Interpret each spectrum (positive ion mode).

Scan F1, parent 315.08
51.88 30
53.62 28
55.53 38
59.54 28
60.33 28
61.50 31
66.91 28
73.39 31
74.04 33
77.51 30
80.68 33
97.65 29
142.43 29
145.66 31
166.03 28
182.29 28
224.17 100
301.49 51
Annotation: Ion formula C12H20KO7+; adduct and structure open. Another ion of the same compound would help confirm this. The spectrum may be mixed. RT 1.2 min. Energy setting: 30.

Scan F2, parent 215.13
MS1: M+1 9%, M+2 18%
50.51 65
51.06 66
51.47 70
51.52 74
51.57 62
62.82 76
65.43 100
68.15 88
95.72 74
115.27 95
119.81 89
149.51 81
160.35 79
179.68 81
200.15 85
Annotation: Ion formula C9H20NaO4+; adduct and structure open. Another ion of the same compound would help confirm this. RT 1.2 min. Energy setting: 30.

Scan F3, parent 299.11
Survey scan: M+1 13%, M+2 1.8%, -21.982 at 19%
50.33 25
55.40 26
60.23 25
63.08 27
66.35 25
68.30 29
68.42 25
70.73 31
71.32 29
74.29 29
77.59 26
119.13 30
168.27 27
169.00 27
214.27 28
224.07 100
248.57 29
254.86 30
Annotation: Ion formula C12H20NaO7+; adduct and structure open. Another ion of the same compound would help confirm this. RT 1.2 min. Energy setting: 30.

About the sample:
Mass spectrometer: Thermo Q Exactive HF-X Orbitrap
Preparation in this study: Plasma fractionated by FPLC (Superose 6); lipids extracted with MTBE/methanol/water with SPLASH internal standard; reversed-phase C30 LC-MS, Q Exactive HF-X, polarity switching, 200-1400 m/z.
Run type: pooled QC
Method: reversed phase C30, polarity switching
Run details: sample source: Plasma VLDL Fraction; material: Blood (plasma); sec fraction: QC Pool
Project: Lipidomics characterization from plasma VLDL fractions isolated from human PNPLA3 wild type and human PNPLA3(I148M) knock in mice.
